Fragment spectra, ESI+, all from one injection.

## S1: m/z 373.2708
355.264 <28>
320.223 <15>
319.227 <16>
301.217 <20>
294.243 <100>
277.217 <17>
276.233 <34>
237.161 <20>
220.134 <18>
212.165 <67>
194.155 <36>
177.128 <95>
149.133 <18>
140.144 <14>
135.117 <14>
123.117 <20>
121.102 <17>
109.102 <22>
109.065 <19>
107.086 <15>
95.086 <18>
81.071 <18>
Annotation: Small ions: 149.133 C11H17+, 140.144 C9H18N+, 135.117 C10H15+, 123.117 C9H15+, 121.102 C9H13+, 109.102 C8H13+, 109.065 C7H9O+, 107.086 C8H11+, 95.086 C7H11+, 81.071 C6H9+. Formula candidates: C19H37N2O5+, score 0.50. tR 733 s.

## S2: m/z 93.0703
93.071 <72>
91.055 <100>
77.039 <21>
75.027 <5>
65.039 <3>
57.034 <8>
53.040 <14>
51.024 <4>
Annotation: The ion is C7H9+. tR 745 s.

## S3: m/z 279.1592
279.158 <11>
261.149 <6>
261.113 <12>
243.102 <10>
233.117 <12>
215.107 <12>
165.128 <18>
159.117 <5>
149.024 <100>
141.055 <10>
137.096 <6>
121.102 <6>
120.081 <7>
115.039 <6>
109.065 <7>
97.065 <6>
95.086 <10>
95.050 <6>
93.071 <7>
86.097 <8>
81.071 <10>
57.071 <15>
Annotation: [M+H]+ of C16H22O4; a weak lead is Butyl isobutyl phthalate, CCCCOC(=O)c1ccccc1C(=O)OCC(C)C or something close to it. Confidence 0.51. tR 732 s.
Possible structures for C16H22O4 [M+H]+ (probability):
  Dibutyl phthalate, CCCCOC(=O)c1ccccc1C(=O)OCCCC (0.17)
  Diisobutyl phthalate, CC(C)COC(=O)c1ccccc1C(=O)OCC(C)C (0.06)
  bis(2-methylpropyl) benzene-1,4-dicarboxylate, CC(C)COC(=O)c1ccc(C(=O)OCC(C)C)cc1 (0.05)
  Octyl hydrogen phthalate, CCCCCCCCOC(=O)c1ccccc1C(=O)O (0.03)
  Butyl isobutyl phthalate, CCCCOC(=O)c1ccccc1C(=O)OCC(C)C (0.03)
  other (0.66)
Fragment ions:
  57.071 C4H9+
  81.071 C6H9+ (loss of C10H14O4)
  93.071 C7H9+ (loss of C9H14O4)
  95.050 C6H7O+ (loss of C10H16O3)
  95.086 C7H11+ (loss of C9H12O4)
  97.065 C6H9O+ (loss of C10H14O3)
  109.065 C7H9O+ (loss of C9H14O3)
  115.039 C5H7O3+ (loss of C11H16O)
  121.102 C9H13+ (loss of C7H10O4)
  137.096 C9H13O+ (loss of C7H10O3)
  141.055 C7H9O3+ (loss of C9H14O)
  149.024 C8H5O3+ (loss of C8H18O)
  159.117 C12H15+ (loss of C4H8O4)
  165.128 C11H17O+ (loss of C5H6O3)
  215.107 C14H15O2+ (loss of C2H8O2)
  233.117 C14H17O3+ (loss of C2H6O)
  261.149 C16H21O3+ (loss of H2O)
  279.158 C16H23O4+ (precursor)

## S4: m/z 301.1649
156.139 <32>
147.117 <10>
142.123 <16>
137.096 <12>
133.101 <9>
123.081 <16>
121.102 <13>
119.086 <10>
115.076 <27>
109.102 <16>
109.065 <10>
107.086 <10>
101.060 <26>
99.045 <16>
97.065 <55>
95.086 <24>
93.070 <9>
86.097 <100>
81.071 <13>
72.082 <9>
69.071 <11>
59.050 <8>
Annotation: Losses from the precursor: C6H12O6 to 121.102. Small ions: 147.117 C11H15+, 133.101 C10H13+, 121.102 C9H13+, 119.086 C9H11+, 115.076 C6H11O2+, 109.102 C8H13+, 109.065 C7H9O+, 107.086 C8H11+, 101.060 C5H9O2+, 99.045 C5H7O2+, 97.065 C6H9O+, 95.086 C7H11+, 93.070 C7H9+, 86.097 C5H12N+, 81.071 C6H9+, 72.082 C4H10N+, 69.071 C5H9+, 59.050 C3H7O+. Possible markers: 86.097 (leucine or isoleucine immonium). tR 743 s.

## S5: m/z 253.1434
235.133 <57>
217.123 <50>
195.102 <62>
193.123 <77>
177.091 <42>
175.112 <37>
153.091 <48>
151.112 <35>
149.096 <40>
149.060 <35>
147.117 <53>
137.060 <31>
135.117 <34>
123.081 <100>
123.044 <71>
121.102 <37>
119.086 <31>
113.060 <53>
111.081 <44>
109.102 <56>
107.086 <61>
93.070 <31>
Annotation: The ion is C14H21O4+. A better scan would help confirm this. Confidence 0.97. tR 746 s.
Fragment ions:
  93.070 C7H9+ (loss of C7H12O4)
  107.086 C8H11+ (loss of C6H10O4)
  109.102 C8H13+ (loss of C6H8O4)
  111.081 C7H11O+ (loss of C7H10O3)
  113.060 C6H9O2+ (loss of C8H12O2)
  119.086 C9H11+ (loss of C5H10O4)
  121.102 C9H13+ (loss of C5H8O4)
  123.044 C7H7O2+ (loss of C7H14O2)
  123.081 C8H11O+ (loss of C6H10O3)
  135.117 C10H15+ (loss of C4H6O4)
  137.060 C8H9O2+ (loss of C6H12O2)
  147.117 C11H15+ (loss of C3H6O4)
  149.060 C9H9O2+ (loss of C5H12O2)
  149.096 C10H13O+ (loss of C4H8O3)
  151.112 C10H15O+ (loss of C4H6O3)
  153.091 C9H13O2+ (loss of C5H8O2)
  175.112 C12H15O+ (loss of C2H6O3)
  177.091 C11H13O2+ (loss of C3H8O2)
  193.123 C12H17O2+ (loss of C2H4O2)
  195.102 C11H15O3+ (loss of C3H6O)
  217.123 C14H17O2+ (loss of 2 H2O)
  235.133 C14H19O3+ (loss of H2O)

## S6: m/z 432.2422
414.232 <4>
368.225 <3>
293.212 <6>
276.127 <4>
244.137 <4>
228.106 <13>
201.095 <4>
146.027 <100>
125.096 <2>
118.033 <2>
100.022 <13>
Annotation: C21H38NO6S+; most likely C21H37NO6S as [M+H]+. No structure assigned. A better scan would help confirm this. Confidence 0.72. tR 741 s.
Fragment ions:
  100.022 C4H6NS+
  146.027 C5H8NO2S+
  201.095 C10H17O2S+
  228.106 C11H18NO2S+
  244.137 C12H22NO2S+ (loss of C9H16O4)
  293.212 C18H29O3+ (loss of C3H9NO3S)
  414.232 C21H36NO5S+ (loss of H2O)

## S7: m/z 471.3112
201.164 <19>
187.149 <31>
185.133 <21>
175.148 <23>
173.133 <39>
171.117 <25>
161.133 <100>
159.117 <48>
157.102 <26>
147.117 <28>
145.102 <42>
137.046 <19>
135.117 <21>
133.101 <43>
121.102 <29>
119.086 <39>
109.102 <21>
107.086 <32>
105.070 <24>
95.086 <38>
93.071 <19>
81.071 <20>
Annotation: Small ions: 173.133 C13H17+, 171.117 C13H15+, 161.133 C12H17+, 159.117 C12H15+, 157.102 C12H13+, 147.117 C11H15+, 145.102 C11H13+, 135.117 C10H15+, 133.101 C10H13+, 121.102 C9H13+, 119.086 C9H11+, 109.102 C8H13+, 107.086 C8H11+, 105.070 C8H9+, 95.086 C7H11+, 93.071 C7H9+, 81.071 C6H9+. tR 740 s.

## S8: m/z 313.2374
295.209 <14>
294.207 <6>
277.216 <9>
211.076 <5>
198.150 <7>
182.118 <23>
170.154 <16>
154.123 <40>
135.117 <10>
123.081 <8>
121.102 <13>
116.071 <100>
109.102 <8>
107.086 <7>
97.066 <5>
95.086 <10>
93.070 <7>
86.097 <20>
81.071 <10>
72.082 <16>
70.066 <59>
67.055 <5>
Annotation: Small ions: 135.117 C10H15+, 123.081 C8H11O+, 121.102 C9H13+, 109.102 C8H13+, 107.086 C8H11+, 97.066 C6H9O+, 95.086 C7H11+, 93.070 C7H9+, 86.097 C5H12N+, 81.071 C6H9+, 72.082 C4H10N+, 70.066 C4H8N+, 67.055 C5H7+. Possible markers: 86.097 (leucine or isoleucine immonium), 70.066 (proline immonium). tR 745 s.

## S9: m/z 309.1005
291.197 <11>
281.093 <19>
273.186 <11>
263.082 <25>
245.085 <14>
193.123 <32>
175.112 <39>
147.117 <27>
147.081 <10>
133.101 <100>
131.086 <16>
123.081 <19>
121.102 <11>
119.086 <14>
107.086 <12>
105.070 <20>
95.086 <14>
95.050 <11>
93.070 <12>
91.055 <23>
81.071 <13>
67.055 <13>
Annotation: Best ion formula, uncertain: C12H21O7S+. Confidence 0.59. tR 744 s.
Fragment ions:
  67.055 C5H7+
  81.071 C6H9+
  91.055 C7H7+
  93.070 C7H9+
  95.050 C6H7O+
  95.086 C7H11+
  105.070 C8H9+
  107.086 C8H11+
  119.086 C9H11+ (loss of C3H10O7S)
  121.102 C9H13+ (loss of C3H8O7S)
  123.081 C8H11O+ (loss of C4H10O6S)
  131.086 C10H11+ (loss of C2H10O7S)
  133.101 C10H13+ (loss of C2H8O7S)
  147.081 C10H11O+ (loss of C2H10O6S)
  147.117 C11H15+ (loss of CH6O7S)
  245.085 C11H17O4S+ (loss of CH2O2 + H2O)

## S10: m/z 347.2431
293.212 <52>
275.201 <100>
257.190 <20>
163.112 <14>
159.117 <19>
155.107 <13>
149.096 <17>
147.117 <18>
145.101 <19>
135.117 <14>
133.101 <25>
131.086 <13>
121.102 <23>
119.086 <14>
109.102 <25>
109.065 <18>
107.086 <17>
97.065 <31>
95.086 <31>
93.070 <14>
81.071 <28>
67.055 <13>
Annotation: C18H35O6+; most likely C18H34O6 as [M+H]+. No structure assigned. Likely class: Fatty Acyls. Confidence 0.97. tR 743 s.
Possible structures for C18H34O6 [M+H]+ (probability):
  Phloionic acid, O=C(O)CCCCCCCC(O)C(O)CCCCCCCC(=O)O (0.30)
  other (0.70)
Fragment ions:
  67.055 C5H7+
  81.071 C6H9+
  93.070 C7H9+
  95.086 C7H11+
  97.065 C6H9O+
  107.086 C8H11+
  109.065 C7H9O+
  109.102 C8H13+
  119.086 C9H11+
  121.102 C9H13+
  131.086 C10H11+
  133.101 C10H13+
  135.117 C10H15+
  145.101 C11H13+
  147.117 C11H15+
  149.096 C10H13O+ (loss of C8H22O5)
  155.107 C9H15O2+ (loss of C9H20O4)
  159.117 C12H15+ (loss of C6H20O6)
  163.112 C11H15O+ (loss of C7H20O5)
  257.190 C18H25O+ (loss of H10O5)
  275.201 C18H27O2+ (loss of H8O4)
  293.212 C18H29O3+ (loss of 3 H2O)

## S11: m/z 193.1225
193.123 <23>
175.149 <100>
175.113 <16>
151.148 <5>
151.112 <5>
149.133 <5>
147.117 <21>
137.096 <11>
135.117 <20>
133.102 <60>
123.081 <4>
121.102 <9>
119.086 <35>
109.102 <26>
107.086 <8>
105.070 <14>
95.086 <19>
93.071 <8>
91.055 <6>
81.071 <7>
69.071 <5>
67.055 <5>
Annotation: The ion is C12H17O2+. Confidence 1.00. tR 734 s.
Fragment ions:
  67.055 C5H7+ (loss of C7H10O2)
  69.071 C5H9+ (loss of C7H8O2)
  81.071 C6H9+ (loss of C6H8O2)
  91.055 C7H7+ (loss of C5H10O2)
  93.071 C7H9+ (loss of C5H8O2)
  95.086 C7H11+ (loss of C5H6O2)
  105.070 C8H9+ (loss of C4H8O2)
  107.086 C8H11+ (loss of C4H6O2)
  109.102 C8H13+ (loss of C4H4O2)
  119.086 C9H11+ (loss of C3H6O2)
  121.102 C9H13+ (loss of C3H4O2)
  123.081 C8H11O+ (loss of C4H6O)
  133.102 C10H13+ (loss of C2H4O2)
  135.117 C10H15+ (loss of C2H2O2)
  137.096 C9H13O+ (loss of C3H4O)
  147.117 C11H15+ (loss of CH2O2)
  149.133 C11H17+ (loss of CO2)
  151.112 C10H15O+ (loss of C2H2O)
  175.113 C12H15O+ (loss of H2O)
  193.123 C12H17O2+ (precursor)

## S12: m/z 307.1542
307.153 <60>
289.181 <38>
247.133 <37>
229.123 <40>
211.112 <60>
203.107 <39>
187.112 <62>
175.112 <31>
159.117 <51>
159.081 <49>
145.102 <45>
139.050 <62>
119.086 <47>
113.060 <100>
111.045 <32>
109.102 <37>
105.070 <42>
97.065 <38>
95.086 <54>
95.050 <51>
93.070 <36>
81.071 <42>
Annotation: Losses from the precursor: C2H4O2 to 247.133, C5H8O4 to 175.112, C6H10O5 to 145.102. Small ions: 159.117 C12H15+, 145.102 C11H13+, 119.086 C9H11+, 113.060 C6H9O2+, 111.045 C6H7O2+, 109.102 C8H13+, 105.070 C8H9+, 97.065 C6H9O+, 95.086 C7H11+, 95.050 C6H7O+, 93.070 C7H9+, 81.071 C6H9+. tR 737 s.

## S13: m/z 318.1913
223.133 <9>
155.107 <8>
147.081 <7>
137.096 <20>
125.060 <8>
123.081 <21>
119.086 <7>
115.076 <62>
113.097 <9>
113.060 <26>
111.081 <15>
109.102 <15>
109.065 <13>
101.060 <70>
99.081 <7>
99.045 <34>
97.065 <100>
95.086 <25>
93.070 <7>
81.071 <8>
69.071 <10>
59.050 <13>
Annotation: C15H28NO6+; most likely C15H24O6 as [M+NH4]+. No structure assigned. Confidence 0.87. tR 741 s.
Possible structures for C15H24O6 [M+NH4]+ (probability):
  CC=COC1C(C2COC(C)(C)O2)OC2OC(C)(C)OC21 (0.11)
  other (0.89)
Fragment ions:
  59.050 C3H7O+
  69.071 C5H9+
  81.071 C6H9+
  93.070 C7H9+
  95.086 C7H11+
  97.065 C6H9O+
  99.045 C5H7O2+
  99.081 C6H11O+
  101.060 C5H9O2+
  109.065 C7H9O+
  109.102 C8H13+
  111.081 C7H11O+
  113.060 C6H9O2+
  113.097 C7H13O+
  115.076 C6H11O2+
  119.086 C9H11+ (loss of C6H17NO6)
  123.081 C8H11O+ (loss of C7H17NO5)
  125.060 C7H9O2+ (loss of C8H19NO4)
  137.096 C9H13O+ (loss of C6H15NO5)
  147.081 C10H11O+ (loss of C5H17NO5)
  155.107 C9H15O2+ (loss of C6H13NO4)
  223.133 C13H19O3+ (loss of C2H9NO3)

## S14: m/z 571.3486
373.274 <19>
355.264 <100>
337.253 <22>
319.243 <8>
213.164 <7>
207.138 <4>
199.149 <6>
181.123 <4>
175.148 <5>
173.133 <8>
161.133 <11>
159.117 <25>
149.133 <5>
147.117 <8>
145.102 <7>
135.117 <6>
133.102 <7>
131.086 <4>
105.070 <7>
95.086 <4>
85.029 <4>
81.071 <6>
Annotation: C30H51O10+; most likely C30H50O10 as [M+H]+. No structure assigned. Some main peaks are unassigned, so the spectrum may be mixed. tR 725 s.

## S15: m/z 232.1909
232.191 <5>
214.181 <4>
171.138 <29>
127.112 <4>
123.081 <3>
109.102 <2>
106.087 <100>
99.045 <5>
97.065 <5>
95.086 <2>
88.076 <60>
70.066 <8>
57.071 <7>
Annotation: Likely N,N-bis(2-hydroxyethyl)octanamide, CCCCCCCC(=O)N(CCO)CCO (C12H25NO3, [M+H]+). Likely class: Fatty Acyls. Confidence 0.78. tR 732 s.
Possible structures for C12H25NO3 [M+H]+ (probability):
  N,N-bis(2-hydroxyethyl)octanamide, CCCCCCCC(=O)N(CCO)CCO (0.78)
  other (0.22)
Fragment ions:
  57.071 C4H9+ (loss of C8H17NO3)
  70.066 C4H8N+ (loss of C8H18O3)
  88.076 C4H10NO+ (loss of C8H16O2)
  97.065 C6H9O+ (loss of C6H17NO2)
  99.045 C5H7O2+ (loss of C7H19NO)
  106.087 C4H12NO2+ (loss of C8H14O)
  171.138 C10H19O2+ (loss of C2H7NO)
  232.191 C12H26NO3+ (precursor)

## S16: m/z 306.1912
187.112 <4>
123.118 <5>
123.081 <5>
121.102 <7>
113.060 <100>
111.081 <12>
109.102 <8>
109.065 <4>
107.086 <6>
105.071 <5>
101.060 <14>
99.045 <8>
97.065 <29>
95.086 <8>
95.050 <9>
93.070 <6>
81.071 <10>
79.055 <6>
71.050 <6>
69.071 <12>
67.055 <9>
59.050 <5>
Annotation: C14H28NO6+; most likely C14H24O6 as [M+NH4]+. No structure assigned. Confidence 0.76. tR 737 s.
Fragment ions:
  59.050 C3H7O+
  67.055 C5H7+
  69.071 C5H9+
  71.050 C4H7O+
  79.055 C6H7+
  81.071 C6H9+
  93.070 C7H9+
  95.050 C6H7O+
  95.086 C7H11+
  97.065 C6H9O+
  99.045 C5H7O2+
  101.060 C5H9O2+
  105.071 C8H9+
  107.086 C8H11+ (loss of C6H17NO6)
  109.065 C7H9O+ (loss of C7H19NO5)
  109.102 C8H13+ (loss of C6H15NO6)
  111.081 C7H11O+ (loss of C7H17NO5)
  113.060 C6H9O2+ (loss of C8H19NO4)
  121.102 C9H13+ (loss of C5H15NO6)
  123.081 C8H11O+ (loss of C6H17NO5)
  123.118 C9H15+ (loss of C5H13NO6)
  187.112 C13H15O+ (loss of CH13NO5)

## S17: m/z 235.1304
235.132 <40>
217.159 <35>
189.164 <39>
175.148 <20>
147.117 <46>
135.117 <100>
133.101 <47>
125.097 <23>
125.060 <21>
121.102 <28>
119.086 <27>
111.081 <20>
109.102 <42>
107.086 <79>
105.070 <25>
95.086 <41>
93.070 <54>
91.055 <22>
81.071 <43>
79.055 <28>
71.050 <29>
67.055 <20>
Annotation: Small ions: 135.117 C10H15+, 125.060 C7H9O2+, 121.102 C9H13+, 111.081 C7H11O+, 109.102 C8H13+, 107.086 C8H11+, 95.086 C7H11+, 93.070 C7H9+, 81.071 C6H9+, 79.055 C6H7+, 71.050 C4H7O+, 67.055 C5H7+. tR 744 s.

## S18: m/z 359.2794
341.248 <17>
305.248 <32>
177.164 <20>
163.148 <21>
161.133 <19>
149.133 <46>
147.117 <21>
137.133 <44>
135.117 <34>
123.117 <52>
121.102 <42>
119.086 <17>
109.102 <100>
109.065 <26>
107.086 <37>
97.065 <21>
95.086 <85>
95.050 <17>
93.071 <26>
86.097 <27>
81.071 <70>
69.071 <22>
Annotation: Losses from the precursor: 3 H2O to 305.248. Small ions: 149.133 C11H17+, 147.117 C11H15+, 137.133 C10H17+, 135.117 C10H15+, 123.117 C9H15+, 121.102 C9H13+, 119.086 C9H11+, 109.102 C8H13+, 109.065 C7H9O+, 107.086 C8H11+, 97.065 C6H9O+, 95.086 C7H11+, 95.050 C6H7O+, 93.071 C7H9+, 86.097 C5H12N+, 81.071 C6H9+, 69.071 C5H9+. Possible markers: 86.097 (leucine or isoleucine immonium). tR 737 s.

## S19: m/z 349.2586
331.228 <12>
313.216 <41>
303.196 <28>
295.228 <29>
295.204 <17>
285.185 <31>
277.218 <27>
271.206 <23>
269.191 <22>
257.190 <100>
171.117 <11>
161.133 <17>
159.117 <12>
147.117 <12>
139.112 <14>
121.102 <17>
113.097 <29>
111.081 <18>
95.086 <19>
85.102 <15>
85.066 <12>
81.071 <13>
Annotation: The ion is C18H37O6+. This ion alone may not settle the call. Confidence 0.91. tR 737 s.
Fragment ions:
  81.071 C6H9+
  85.066 C5H9O+
  85.102 C6H13+
  95.086 C7H11+
  111.081 C7H11O+
  113.097 C7H13O+
  121.102 C9H13+
  139.112 C9H15O+
  147.117 C11H15+
  159.117 C12H15+ (loss of C6H22O6)
  161.133 C12H17+ (loss of C6H20O6)
  171.117 C13H15+ (loss of C5H22O6)
  277.218 C18H29O2+ (loss of H8O4)
  295.228 C18H31O3+ (loss of 3 H2O)

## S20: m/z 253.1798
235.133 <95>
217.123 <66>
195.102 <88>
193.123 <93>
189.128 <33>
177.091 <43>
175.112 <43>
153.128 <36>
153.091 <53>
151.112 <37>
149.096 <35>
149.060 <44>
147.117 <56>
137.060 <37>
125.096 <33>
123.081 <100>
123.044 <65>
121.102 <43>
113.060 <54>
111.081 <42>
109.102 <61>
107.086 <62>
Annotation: C15H25O3+; most likely C15H24O3 as [M+H]+. No structure assigned. Confidence 0.87. tR 746 s.
Fragment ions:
  107.086 C8H11+ (loss of C7H14O3)
  109.102 C8H13+ (loss of C7H12O3)
  111.081 C7H11O+ (loss of C8H14O2)
  113.060 C6H9O2+ (loss of C9H16O)
  121.102 C9H13+ (loss of C6H12O3)
  123.044 C7H7O2+ (loss of C8H18O)
  123.081 C8H11O+ (loss of C7H14O2)
  125.096 C8H13O+ (loss of C7H12O2)
  137.060 C8H9O2+ (loss of C7H16O)
  147.117 C11H15+ (loss of C4H10O3)
  149.096 C10H13O+ (loss of C5H12O2)
  151.112 C10H15O+ (loss of C5H10O2)
  153.091 C9H13O2+ (loss of C6H12O)
  153.128 C10H17O+ (loss of C5H8O2)
  175.112 C12H15O+ (loss of C3H10O2)
  189.128 C13H17O+ (loss of C2H8O2)
  193.123 C12H17O2+ (loss of C3H8O)
  195.102 C11H15O3+ (loss of C4H10)

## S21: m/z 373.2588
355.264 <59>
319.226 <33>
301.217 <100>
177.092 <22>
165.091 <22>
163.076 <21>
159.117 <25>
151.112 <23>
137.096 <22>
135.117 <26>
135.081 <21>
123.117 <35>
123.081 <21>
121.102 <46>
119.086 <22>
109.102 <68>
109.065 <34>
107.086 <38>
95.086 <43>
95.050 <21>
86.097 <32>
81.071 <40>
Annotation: Small ions: 159.117 C12H15+, 135.117 C10H15+, 123.117 C9H15+, 123.081 C8H11O+, 121.102 C9H13+, 119.086 C9H11+, 109.102 C8H13+, 109.065 C7H9O+, 107.086 C8H11+, 95.086 C7H11+, 95.050 C6H7O+, 86.097 C5H12N+, 81.071 C6H9+. Possible markers: 86.097 (leucine or isoleucine immonium). tR 728 s.

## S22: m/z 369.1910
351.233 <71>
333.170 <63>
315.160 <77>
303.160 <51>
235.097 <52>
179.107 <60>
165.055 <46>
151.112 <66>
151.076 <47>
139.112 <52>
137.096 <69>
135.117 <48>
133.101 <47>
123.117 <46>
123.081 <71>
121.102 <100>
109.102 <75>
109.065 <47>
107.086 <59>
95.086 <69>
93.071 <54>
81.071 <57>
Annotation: C19H29O7+; most likely C19H28O7 as [M+H]+. No structure assigned. Confidence 0.85. tR 746 s.
Fragment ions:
  81.071 C6H9+
  93.071 C7H9+
  95.086 C7H11+
  107.086 C8H11+
  109.065 C7H9O+
  109.102 C8H13+
  121.102 C9H13+
  123.081 C8H11O+
  123.117 C9H15+
  133.101 C10H13+
  135.117 C10H15+
  137.096 C9H13O+
  139.112 C9H15O+
  151.076 C9H11O2+
  151.112 C10H15O+
  165.055 C9H9O3+
  179.107 C11H15O2+ (loss of C8H14O5)
  235.097 C13H15O4+ (loss of C6H14O3)
  303.160 C18H23O4+ (loss of CH6O3)
  315.160 C19H23O4+ (loss of 3 H2O)
  333.170 C19H25O5+ (loss of 2 H2O)

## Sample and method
Sample origin: Mus musculus
Instrument: Q-Exactive
Study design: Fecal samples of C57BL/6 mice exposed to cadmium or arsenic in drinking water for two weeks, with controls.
Run details: time: 2 weeks exposure; medium: drinking water; method: nanoLC Q-Exactive positive DDA; material: feces; strain: C57BL/6
Data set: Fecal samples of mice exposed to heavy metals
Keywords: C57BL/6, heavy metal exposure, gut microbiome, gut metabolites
